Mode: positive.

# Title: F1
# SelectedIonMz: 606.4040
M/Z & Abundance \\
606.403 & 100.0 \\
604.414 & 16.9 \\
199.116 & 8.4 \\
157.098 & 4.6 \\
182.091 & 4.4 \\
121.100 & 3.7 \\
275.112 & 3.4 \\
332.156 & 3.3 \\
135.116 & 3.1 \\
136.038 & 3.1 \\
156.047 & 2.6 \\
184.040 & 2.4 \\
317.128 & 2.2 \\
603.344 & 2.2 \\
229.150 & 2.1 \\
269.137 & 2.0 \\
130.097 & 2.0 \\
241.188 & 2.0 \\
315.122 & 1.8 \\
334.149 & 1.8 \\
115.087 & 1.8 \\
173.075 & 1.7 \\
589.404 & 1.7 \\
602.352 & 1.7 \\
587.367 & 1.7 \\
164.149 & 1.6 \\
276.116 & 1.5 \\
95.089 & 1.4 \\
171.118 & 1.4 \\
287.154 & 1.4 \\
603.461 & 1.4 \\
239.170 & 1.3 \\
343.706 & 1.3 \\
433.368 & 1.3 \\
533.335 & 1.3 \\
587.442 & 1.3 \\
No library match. No confident formula. By mass alone: 135.116 C10H15+, 115.087 C5H11N2O+. tR 8.1 min.

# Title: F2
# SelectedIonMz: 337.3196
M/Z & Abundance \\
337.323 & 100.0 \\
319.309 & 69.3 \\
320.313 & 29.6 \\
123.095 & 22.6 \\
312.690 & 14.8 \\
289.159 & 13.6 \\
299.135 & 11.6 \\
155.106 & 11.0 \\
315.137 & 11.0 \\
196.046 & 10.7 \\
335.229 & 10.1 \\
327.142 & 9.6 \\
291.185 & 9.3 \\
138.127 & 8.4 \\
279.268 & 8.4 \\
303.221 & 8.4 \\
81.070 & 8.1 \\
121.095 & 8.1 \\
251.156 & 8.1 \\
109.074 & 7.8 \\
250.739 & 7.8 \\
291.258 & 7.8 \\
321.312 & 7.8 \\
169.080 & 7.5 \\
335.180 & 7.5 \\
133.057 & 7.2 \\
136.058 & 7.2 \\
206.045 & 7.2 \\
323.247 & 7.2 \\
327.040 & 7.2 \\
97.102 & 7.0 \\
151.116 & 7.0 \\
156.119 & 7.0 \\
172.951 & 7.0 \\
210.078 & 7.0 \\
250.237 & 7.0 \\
Ion formula probably C21H41N2O+. tR 8.0 min.

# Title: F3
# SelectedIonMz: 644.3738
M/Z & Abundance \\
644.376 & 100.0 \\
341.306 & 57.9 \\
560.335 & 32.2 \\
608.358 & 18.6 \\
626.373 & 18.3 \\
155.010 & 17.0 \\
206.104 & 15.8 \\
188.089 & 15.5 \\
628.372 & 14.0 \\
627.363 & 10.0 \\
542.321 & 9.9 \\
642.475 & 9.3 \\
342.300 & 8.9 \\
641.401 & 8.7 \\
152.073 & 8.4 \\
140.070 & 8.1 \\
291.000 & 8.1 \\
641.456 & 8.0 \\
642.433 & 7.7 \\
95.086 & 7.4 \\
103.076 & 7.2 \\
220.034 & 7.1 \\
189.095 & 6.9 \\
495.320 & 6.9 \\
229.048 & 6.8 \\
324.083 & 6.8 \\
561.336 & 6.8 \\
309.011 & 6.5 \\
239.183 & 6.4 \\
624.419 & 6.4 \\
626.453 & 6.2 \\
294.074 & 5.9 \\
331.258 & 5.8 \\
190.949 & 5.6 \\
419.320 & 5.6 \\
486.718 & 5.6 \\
Ion formula probably C29H59NO12P+. tR 8.1 min.

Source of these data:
Sample origin: Mus musculus
Mass spectrometer: maXis
Preparation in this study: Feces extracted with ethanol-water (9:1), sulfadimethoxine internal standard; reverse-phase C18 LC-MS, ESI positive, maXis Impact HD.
Treatment: high-fat diet
Extract: ethanol-water (9:1)
Strain: FVB
Health: FVB, NASH driven HCC
Method: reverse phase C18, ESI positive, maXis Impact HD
Antibiotics: none
Material: feces
Time: 5 months
Data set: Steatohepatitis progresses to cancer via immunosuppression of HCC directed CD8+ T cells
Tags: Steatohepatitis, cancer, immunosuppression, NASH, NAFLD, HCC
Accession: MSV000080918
